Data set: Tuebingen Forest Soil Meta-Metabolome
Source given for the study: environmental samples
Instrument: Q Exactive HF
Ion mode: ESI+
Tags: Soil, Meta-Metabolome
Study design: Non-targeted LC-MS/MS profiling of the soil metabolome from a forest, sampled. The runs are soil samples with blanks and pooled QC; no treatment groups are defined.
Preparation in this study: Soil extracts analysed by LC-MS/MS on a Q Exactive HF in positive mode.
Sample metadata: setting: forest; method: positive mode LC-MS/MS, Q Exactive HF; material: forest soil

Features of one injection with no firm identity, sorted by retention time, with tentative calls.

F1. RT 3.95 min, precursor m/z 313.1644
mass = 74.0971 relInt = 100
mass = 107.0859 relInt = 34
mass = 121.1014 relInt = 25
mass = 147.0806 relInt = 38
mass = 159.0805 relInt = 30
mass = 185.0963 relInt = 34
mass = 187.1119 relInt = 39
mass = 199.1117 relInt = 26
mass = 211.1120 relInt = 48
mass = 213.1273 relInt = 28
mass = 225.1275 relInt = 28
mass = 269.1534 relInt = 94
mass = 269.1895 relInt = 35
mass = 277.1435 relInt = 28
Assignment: Ion formula C16H25O6+; adduct and structure open. Another ion of the same compound would help confirm this. Estimated probability 0.98.
Peak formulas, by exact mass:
107.0859 = C8H11+
159.0805 = C11H11O+
185.0963 = C13H13O+
187.1119 = C13H15O+
199.1117 = C14H15O+
211.1120 = C15H15O+
213.1273 = C15H17O+
277.1435 = C16H21O4+

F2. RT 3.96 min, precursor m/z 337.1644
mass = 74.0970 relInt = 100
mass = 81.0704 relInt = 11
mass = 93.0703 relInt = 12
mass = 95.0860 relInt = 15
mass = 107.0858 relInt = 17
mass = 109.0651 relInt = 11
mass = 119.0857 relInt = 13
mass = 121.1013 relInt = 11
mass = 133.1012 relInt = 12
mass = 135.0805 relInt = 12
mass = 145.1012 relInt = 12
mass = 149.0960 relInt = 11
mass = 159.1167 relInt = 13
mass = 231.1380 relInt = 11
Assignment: Ion C18H25O6+, likely [M+H]+ of C18H24O6; structure open. Estimated probability 0.81.
Peak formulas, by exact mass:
81.0704 = C6H9+
93.0703 = C7H9+
95.0860 = C7H11+
107.0858 = C8H11+
109.0651 = C7H9O+
119.0857 = C9H11+
231.1380 = C15H19O2+

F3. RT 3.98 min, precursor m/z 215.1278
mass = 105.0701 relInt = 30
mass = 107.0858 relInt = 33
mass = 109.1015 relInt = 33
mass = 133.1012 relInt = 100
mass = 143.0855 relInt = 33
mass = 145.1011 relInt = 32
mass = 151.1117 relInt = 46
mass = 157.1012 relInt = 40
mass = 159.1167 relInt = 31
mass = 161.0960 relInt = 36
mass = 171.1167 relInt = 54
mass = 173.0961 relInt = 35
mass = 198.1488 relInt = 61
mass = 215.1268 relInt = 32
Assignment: Tentative composition C11H19O4+. Estimated probability 0.69.
Peak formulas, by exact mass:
105.0701 = C8H9+
107.0858 = C8H11+
109.1015 = C8H13+
143.0855 = C11H11+
151.1117 = C10H15O+
161.0960 = C11H13O+
215.1268 = precursor

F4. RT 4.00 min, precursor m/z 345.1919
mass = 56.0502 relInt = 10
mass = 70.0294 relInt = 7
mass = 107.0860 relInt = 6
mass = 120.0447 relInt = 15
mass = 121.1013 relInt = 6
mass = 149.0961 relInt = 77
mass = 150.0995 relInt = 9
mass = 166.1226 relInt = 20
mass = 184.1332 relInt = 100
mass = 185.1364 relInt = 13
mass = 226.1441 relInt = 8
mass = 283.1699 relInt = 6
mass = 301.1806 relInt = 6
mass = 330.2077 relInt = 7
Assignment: Tentative composition C18H25N4O3+. Another ion of the same compound would help confirm this. Estimated probability 0.68.
Peak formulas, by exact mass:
56.0502 = C3H6N+
70.0294 = C3H4NO+
107.0860 = C8H11+
120.0447 = C7H6NO+
166.1226 = C10H16NO+
184.1332 = C10H18NO2+
226.1441 = C12H20NO3+

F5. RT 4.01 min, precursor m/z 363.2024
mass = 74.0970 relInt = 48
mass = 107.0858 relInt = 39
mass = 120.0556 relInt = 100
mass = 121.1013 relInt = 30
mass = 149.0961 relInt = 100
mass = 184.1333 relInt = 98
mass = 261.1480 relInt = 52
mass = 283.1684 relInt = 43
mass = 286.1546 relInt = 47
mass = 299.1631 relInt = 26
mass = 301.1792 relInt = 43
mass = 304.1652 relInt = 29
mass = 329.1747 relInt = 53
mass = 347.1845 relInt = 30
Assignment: Tentative composition C18H27N4O4+. Another ion of the same compound would help confirm this. Estimated probability 0.73.
Peak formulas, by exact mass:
74.0970 = C4H12N+
107.0858 = C8H11+
120.0556 = C6H6N3+
184.1333 = C10H18NO2+
261.1480 = C14H19N3O2+•
283.1684 = C17H21N3O+•
299.1631 = C17H21N3O2+•
301.1792 = C17H23N3O2+•
329.1747 = C18H23N3O3+•
347.1845 = C18H25N3O4+•

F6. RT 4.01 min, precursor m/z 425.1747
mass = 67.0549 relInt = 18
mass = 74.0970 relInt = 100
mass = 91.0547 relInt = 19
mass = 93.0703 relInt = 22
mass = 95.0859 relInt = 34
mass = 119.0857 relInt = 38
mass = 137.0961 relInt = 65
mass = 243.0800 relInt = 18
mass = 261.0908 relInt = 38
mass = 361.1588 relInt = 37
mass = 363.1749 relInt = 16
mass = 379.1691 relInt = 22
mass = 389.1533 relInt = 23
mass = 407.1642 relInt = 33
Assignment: Losses from the precursor: H2O to 407.1642, CH2O2 + H2O to 361.1588. Fragments with one fitting formula: 137.0961 C9H13O+, 119.0857 C9H11+, 95.0859 C7H11+, 93.0703 C7H9+, 91.0547 C7H7+, 74.0970 C4H12N+, 67.0549 C5H7+. Often a marker: 91.0547 (benzyl or tropylium); isomers are possible. Tentative formulas, best first: C20H29N2O6S+ (score 0.16, explains 94%). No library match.

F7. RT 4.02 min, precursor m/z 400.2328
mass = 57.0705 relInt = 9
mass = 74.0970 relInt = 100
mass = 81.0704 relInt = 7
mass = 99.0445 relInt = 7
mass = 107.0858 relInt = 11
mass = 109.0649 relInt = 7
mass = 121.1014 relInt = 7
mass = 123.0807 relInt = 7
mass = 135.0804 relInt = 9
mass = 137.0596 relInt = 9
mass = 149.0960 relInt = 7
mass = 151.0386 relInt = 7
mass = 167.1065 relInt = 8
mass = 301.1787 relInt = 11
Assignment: Tentative composition C20H34NO7+. Estimated probability 0.89.
Peak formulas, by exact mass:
57.0705 = C4H9+
81.0704 = C6H9+
99.0445 = C5H7O2+
107.0858 = C8H11+
109.0649 = C7H9O+
137.0596 = C8H9O2+
151.0386 = C8H7O3+
167.1065 = C10H15O2+

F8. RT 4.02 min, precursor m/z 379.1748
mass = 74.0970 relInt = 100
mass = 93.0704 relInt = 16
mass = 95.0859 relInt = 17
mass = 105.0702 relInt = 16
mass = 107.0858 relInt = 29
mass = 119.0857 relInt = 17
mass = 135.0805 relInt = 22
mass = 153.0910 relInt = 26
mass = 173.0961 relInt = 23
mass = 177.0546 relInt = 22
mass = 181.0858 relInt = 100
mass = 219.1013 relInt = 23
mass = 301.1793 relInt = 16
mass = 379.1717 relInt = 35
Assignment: Ion C20H27O7+, likely [M+H]+ of C20H26O7; structure open. Estimated probability 0.77.
Peak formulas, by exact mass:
93.0704 = C7H9+
95.0859 = C7H11+
105.0702 = C8H9+
107.0858 = C8H11+
119.0857 = C9H11+
153.0910 = C9H13O2+
173.0961 = C12H13O+
177.0546 = C10H9O3+
181.0858 = C10H13O3+
219.1013 = C13H15O3+
379.1717 = precursor
